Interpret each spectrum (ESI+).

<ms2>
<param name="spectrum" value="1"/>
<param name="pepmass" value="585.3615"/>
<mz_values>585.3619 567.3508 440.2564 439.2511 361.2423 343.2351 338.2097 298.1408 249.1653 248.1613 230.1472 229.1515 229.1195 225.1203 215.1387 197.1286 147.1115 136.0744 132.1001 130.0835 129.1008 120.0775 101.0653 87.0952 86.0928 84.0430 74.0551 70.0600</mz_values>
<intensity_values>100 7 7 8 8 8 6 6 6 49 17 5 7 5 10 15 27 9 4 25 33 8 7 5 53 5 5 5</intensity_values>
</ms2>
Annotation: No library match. Formula: undetermined. Mass differences fit H2O to 567.3508. Small ions: 147.1115 C6H15N2O2+. RT = 3.6 min

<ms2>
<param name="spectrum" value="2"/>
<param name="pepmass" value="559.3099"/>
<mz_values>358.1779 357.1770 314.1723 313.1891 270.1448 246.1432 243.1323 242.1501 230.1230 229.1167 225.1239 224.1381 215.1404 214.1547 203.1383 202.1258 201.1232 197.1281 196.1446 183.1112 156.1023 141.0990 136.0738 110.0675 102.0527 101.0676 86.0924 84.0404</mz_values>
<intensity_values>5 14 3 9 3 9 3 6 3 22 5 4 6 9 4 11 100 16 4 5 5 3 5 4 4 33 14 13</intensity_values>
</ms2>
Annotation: Likely formula C24H42N6O9 ([M+H]+, ion C24H43N6O9+). (p = 0.79). RT = 3.6 min.
Structure candidates for C24H42N6O9 [M+H]+, most likely first: 0.10 CC(C)CC(NC(=O)C(N)CC(=O)O)C(=O)NC(CCC(N)=O)C(=O)NC(CC(C)C)C(=O)NC(C)C(=O)O (in silico) | 0.90 something else
Peak formulas, by exact mass: m/z 156.1023 C8H14NO2+ | m/z 196.1446 C10H18N3O+ | m/z 197.1281 C10H17N2O2+ | m/z 201.1232 C9H17N2O3+ | m/z 203.1383 C9H19N2O3+ | m/z 214.1547 C10H20N3O2+ | m/z 225.1239 C11H17N2O3+ | m/z 242.1501 C11H20N3O3+ | m/z 357.1770 C15H25N4O6+

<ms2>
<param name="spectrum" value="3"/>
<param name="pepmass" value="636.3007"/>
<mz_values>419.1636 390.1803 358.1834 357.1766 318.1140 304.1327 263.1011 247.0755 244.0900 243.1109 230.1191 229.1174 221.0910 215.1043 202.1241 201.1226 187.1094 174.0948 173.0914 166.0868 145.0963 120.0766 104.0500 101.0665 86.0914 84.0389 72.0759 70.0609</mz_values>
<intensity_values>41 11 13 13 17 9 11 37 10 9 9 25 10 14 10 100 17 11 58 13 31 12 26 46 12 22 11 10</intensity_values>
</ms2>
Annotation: Likely formula C28H41N7O10 ([M+H]+, ion C28H42N7O10+). (p = 0.88). RT = 3.6 min.
Peak formulas, by exact mass: m/z 104.0500 C7H6N+ | m/z 120.0766 C3H10N3O2+ | m/z 145.0963 C6H13N2O2+ | m/z 166.0868 C9H12NO2+ | m/z 173.0914 C7H13N2O3+ | m/z 187.1094 C11H13N3+• | m/z 201.1226 C9H17N2O3+ | m/z 215.1043 C10H11N6+ | m/z 221.0910 C11H13N2O3+ | m/z 229.1174 C10H17N2O4+ | m/z 390.1803 C11H28N5O10+ | m/z 419.1636 C17H27N2O10+

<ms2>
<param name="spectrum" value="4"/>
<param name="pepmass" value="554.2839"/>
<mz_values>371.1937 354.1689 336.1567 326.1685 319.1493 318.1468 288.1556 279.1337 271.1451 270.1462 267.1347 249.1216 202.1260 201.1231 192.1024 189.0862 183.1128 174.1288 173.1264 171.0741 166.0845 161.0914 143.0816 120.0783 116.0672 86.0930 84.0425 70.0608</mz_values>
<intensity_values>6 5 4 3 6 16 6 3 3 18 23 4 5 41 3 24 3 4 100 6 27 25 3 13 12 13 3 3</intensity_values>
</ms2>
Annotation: Likely formula C25H39N5O9 ([M+H]+, ion C25H40N5O9+). (p = 0.88). RT = 3.7 min.
Structure candidates for C25H39N5O9 [M+H]+, most likely first: 0.07 CC(C)CC(NC(=O)C(N)CO)C(=O)NC(CO)C(=O)NC(C(=O)NC(Cc1ccccc1)C(=O)O)C(C)O (in silico) | 0.04 CCC(C)C(NC(=O)C(N)CO)C(=O)NC(CO)C(=O)NC(C(=O)NC(Cc1ccccc1)C(=O)O)C(C)O (in silico) | 0.89 something else
Peak formulas, by exact mass: m/z 161.0914 C6H13N2O3+ | m/z 166.0845 C7H10N4O+• | m/z 189.0862 C7H13N2O4+ | m/z 201.1231 C9H17N2O3+ | m/z 267.1347 C13H19N2O4+ | m/z 288.1556 C12H22N3O5+ | m/z 318.1468 C18H22O5+•

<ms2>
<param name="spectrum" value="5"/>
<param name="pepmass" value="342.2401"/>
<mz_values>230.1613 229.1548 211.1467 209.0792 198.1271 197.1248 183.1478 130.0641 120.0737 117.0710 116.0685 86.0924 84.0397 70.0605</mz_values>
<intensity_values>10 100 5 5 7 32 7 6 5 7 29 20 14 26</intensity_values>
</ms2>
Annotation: diprotin A, CCC(C)C(N)C(=O)N1CCCC1C(=O)NC(C(=O)O)C(C)CC or a close isomer (C17H31N3O4, [M+H]+). Much of the strong signal is not assigned to this ion. RT = 3.7 min

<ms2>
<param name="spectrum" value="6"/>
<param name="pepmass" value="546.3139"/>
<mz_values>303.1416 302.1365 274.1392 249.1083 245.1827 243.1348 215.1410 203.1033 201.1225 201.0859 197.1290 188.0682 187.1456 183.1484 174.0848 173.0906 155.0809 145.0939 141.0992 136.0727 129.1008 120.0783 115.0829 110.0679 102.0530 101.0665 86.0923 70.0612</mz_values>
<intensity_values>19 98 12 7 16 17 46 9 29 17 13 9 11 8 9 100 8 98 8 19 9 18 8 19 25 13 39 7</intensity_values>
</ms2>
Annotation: Ion formula probably C24H44N5O9+. (p = 0.65). RT = 3.8 min.
Peak formulas, by exact mass: m/z 155.0809 C7H11N2O2+ | m/z 183.1484 C10H19N2O+ | m/z 197.1290 C10H17N2O2+ | m/z 201.0859 C8H13N2O4+ | m/z 201.1225 C9H17N2O3+ | m/z 203.1033 C8H15N2O4+ | m/z 215.1410 C13H17N3+• | m/z 243.1348 C11H19N2O4+ | m/z 249.1083 C9H17N2O6+ | m/z 274.1392 C11H20N3O5+ | m/z 302.1365 C14H22O7+•

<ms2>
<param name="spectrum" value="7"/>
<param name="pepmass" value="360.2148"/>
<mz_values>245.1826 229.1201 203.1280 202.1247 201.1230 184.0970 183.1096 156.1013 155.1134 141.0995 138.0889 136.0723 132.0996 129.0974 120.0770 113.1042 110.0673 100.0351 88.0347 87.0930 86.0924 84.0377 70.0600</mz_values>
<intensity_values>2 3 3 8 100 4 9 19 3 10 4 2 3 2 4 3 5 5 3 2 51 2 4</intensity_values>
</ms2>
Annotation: Likely formula C16H29N3O6 ([M+H]+, ion C16H30N3O6+). A better scan would help confirm this. (p = 0.89). RT = 3.8 min.
Peak formulas, by exact mass: m/z 120.0770 C3H10N3O2+ | m/z 156.1013 C8H14NO2+ | m/z 184.0970 C9H14NO3+ | m/z 201.1230 C9H17N2O3+

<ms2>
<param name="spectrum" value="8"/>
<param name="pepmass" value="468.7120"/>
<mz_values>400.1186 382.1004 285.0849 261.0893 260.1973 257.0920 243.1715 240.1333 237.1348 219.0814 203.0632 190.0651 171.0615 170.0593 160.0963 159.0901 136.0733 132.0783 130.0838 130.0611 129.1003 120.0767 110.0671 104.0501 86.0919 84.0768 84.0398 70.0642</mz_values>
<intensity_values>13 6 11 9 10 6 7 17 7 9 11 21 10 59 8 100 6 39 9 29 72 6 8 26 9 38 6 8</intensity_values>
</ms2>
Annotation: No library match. Formula: undetermined. Small ions: 104.0501 C7H6N+, 70.0642 C4H8N+. RT = 3.8 min

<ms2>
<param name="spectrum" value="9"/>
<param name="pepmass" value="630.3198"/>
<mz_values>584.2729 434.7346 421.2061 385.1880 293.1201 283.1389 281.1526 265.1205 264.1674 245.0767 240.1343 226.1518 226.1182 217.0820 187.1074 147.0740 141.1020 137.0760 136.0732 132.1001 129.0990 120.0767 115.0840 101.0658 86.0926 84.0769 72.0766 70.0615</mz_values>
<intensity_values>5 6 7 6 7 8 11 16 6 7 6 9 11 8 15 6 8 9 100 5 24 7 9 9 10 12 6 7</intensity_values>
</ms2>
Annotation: Ion formula probably C31H44N5O9+. A better scan would help confirm this. (p = 0.51). RT = 3.8 min.
Peak formulas, by exact mass: m/z 120.0767 C3H10N3O2+ | m/z 141.1020 C7H13N2O+ | m/z 187.1074 C8H15N2O3+ | m/z 217.0820 C8H13N2O5+ | m/z 226.1182 C10H16N3O3+ | m/z 226.1518 C6H20N5O4+ | m/z 240.1343 C11H18N3O3+ | m/z 245.0767 C9H13N2O6+ | m/z 281.1526 C19H21O2+ | m/z 421.2061 C20H29N4O6+ | m/z 584.2729 C29H38N5O8+ (loss of C2H6O)

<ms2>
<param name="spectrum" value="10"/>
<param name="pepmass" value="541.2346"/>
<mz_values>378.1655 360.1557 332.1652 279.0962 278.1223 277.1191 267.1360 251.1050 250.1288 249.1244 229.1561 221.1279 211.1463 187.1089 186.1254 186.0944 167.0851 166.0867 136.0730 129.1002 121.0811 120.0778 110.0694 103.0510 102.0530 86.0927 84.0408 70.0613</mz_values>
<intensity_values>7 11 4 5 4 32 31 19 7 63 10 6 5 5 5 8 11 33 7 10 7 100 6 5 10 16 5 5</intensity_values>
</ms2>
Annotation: Likely formula C24H36N4O8S ([M+H]+, ion C24H37N4O8S+). Likely class: Polypeptides. A better scan would help confirm this. (p = 0.75). RT = 3.9 min.
Structure candidates for C24H36N4O8S [M+H]+, most likely first: 0.07 CSCCC(NC(=O)C(CC(C)C)NC(=O)C(Cc1ccc(O)cc1)NC(=O)C(N)CC(=O)O)C(=O)O (in silico) | 0.06 CCC(C)C(NC(=O)C(Cc1ccc(O)cc1)NC(=O)C(N)CC(=O)O)C(=O)NC(CCSC)C(=O)O (in silico) | 0.87 something else
Peak formulas, by exact mass: m/z 103.0510 C3H7N2O2+ | m/z 166.0867 C9H12NO2+ | m/z 186.0944 C9H16NOS+ | m/z 221.1279 C12H17N2O2+ | m/z 229.1561 C14H19N3+• | m/z 249.1244 C13H17N2O3+ | m/z 277.1191 C14H17N2O4+ | m/z 378.1655 C18H24N3O6+

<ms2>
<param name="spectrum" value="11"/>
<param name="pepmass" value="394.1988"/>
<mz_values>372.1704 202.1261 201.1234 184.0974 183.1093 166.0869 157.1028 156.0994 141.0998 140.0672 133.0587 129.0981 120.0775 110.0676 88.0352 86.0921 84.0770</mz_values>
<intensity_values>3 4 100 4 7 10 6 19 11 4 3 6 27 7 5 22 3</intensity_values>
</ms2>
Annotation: Likely formula C19H27N3O6 ([M+H]+, ion C19H28N3O6+). Likely class: Polypeptides. A better scan would help confirm this. (p = 0.90). RT = 3.9 min.
Structure candidates for C19H27N3O6 [M+H]+, most likely first: 0.06 Asp-Phe-Ile, CCC(C)C(NC(=O)C(Cc1ccccc1)NC(=O)C(N)CC(=O)O)C(=O)O | 0.04 Asp-Phe-Leu, CC(C)CC(NC(=O)C(Cc1ccccc1)NC(=O)C(N)CC(=O)O)C(=O)O | 0.90 something else
Peak formulas, by exact mass: m/z 120.0775 C3H10N3O2+ | m/z 166.0869 C9H12NO2+ | m/z 184.0974 C9H14NO3+ | m/z 201.1234 C9H17N2O3+

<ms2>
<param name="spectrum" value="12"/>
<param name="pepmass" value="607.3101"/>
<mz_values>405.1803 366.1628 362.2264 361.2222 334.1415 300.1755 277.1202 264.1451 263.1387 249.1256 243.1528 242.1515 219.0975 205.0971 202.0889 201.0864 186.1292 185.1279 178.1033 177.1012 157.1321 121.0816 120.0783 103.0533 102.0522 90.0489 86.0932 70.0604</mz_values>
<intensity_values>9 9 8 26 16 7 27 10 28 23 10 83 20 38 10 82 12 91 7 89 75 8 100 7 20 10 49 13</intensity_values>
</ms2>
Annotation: Likely formula C28H42N6O9 ([M+H]+, ion C28H43N6O9+). (p = 0.81). RT = 3.9 min.
Structure candidates for C28H42N6O9 [M+H]+, most likely first: 0.11 CC(C)CC(NC(=O)C(C)N)C(=O)NCC(=O)NC(Cc1ccccc1)C(=O)NC(CCC(=O)O)C(=O)NC(C)C(=O)O (in silico) | 0.89 something else
Peak formulas, by exact mass: m/z 177.1012 C10H13N2O+ | m/z 185.1279 C9H17N2O2+ | m/z 201.0864 C8H13N2O4+ | m/z 205.0971 C11H13N2O2+ | m/z 263.1387 C14H19N2O3+

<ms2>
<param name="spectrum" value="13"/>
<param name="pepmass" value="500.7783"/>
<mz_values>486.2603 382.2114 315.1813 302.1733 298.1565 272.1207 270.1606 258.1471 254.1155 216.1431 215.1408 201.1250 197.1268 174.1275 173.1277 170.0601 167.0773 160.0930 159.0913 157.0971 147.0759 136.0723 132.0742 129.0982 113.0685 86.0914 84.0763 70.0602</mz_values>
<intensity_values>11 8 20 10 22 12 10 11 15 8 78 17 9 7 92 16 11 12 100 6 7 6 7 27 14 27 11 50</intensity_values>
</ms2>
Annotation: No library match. Formula: undetermined. Small ions: 174.1275 C12H16N+, 159.0913 C10H11N2+, 147.0759 C5H11N2O3+. RT = 3.9 min

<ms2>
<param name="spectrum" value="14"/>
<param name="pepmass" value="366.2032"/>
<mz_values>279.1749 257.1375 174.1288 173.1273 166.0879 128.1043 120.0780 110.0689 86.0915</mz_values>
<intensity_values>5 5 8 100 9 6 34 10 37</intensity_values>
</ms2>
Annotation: Likely formula C18H27N3O5 ([M+H]+, ion C18H28N3O5+). Likely class: Polypeptides. A better scan would help confirm this. (p = 0.93). RT = 3.9 min.
Structure candidates for C18H27N3O5 [M+H]+, most likely first: 0.19 Ser-Leu-Phe, CC(C)CC(NC(=O)C(N)CO)C(=O)NC(Cc1ccccc1)C(=O)O | 0.04 Ser-Ile-Phe, CCC(C)C(NC(=O)C(N)CO)C(=O)NC(Cc1ccccc1)C(=O)O | 0.03 Leu-Ser-Phe, CC(C)CC(N)C(=O)NC(CO)C(=O)NC(Cc1ccccc1)C(=O)O | 0.74 something else
Peak formulas, by exact mass: m/z 173.1273 C8H17N2O2+ | m/z 257.1375 C13H21O5+

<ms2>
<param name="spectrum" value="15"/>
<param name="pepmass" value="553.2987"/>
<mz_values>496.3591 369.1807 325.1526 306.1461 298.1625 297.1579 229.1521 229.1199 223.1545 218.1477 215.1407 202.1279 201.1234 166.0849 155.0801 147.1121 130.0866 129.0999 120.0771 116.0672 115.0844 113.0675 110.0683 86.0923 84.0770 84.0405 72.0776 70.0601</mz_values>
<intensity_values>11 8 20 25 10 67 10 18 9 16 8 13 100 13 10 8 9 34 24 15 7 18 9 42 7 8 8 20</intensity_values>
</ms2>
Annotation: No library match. Formula: undetermined. Small ions: 147.1121 C6H15N2O2+, 130.0866 C6H12NO2+. RT = 4.0 min

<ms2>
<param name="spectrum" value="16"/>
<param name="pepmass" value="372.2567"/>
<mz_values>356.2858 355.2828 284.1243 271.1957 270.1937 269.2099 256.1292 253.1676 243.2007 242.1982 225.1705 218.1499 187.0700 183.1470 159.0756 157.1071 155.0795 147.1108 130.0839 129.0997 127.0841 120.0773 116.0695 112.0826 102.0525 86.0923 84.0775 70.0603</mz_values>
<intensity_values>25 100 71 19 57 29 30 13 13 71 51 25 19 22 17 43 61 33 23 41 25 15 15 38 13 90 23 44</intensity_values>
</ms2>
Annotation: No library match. Formula: undetermined. Small ions: 159.0756 C6H11N2O3+, 116.0695 C5H10NO2+. RT = 4.0 min

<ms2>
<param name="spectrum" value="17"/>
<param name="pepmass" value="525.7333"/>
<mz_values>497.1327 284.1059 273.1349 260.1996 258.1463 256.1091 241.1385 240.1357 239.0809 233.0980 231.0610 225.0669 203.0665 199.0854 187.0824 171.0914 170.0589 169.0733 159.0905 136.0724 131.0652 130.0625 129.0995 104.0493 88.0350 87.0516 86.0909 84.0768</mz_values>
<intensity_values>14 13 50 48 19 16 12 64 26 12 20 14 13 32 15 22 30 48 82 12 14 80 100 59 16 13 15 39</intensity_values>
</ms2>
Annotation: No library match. Formula: undetermined. Small ions: 171.0914 C11H11N2+, 104.0493 C7H6N+. RT = 4.0 min

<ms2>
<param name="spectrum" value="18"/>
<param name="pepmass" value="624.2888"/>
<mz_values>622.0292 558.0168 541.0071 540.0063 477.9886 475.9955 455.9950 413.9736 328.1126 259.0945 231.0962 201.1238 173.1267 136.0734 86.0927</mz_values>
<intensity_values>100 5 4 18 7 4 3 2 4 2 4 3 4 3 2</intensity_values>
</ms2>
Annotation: Ion formula probably C28H42N5O11+. A better scan would help confirm this. Much of the strong signal is not assigned to this ion. RT = 4.1 min

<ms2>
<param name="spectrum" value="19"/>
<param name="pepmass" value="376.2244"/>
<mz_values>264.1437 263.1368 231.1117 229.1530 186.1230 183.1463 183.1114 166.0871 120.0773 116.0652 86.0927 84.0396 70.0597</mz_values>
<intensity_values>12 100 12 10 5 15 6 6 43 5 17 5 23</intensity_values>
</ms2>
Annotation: Likely formula C20H29N3O4 ([M+H]+, ion C20H30N3O4+). (p = 0.73). RT = 4.1 min.
Structure candidates for C20H29N3O4 [M+H]+, most likely first: 0.07 Ile-Pro-Phe, CCC(C)C(N)C(=O)N1CCCC1C(=O)NC(Cc1ccccc1)C(=O)O | 0.06 Leu-Pro-Phe, CC(C)CC(N)C(=O)N1CCCC1C(=O)NC(Cc1ccccc1)C(=O)O | 0.87 something else
Peak formulas, by exact mass: m/z 120.0773 C3H10N3O2+ | m/z 166.0871 C9H12NO2+ | m/z 183.1114 C9H15N2O2+ | m/z 186.1230 C8H16N3O2+ | m/z 229.1530 C11H21N2O3+ | m/z 231.1117 C13H15N2O2+ | m/z 263.1368 C14H19N2O3+

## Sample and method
Species: Homo sapiens
MS platform: maXis
Extract: ethyl acetate and methanol
Method: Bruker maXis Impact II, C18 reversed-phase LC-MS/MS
Clinical group: cystic fibrosis
Material: sputum
Data set: Longitudinal CF Sputum Samples
Keywords: Cystic Fibrosis
MassIVE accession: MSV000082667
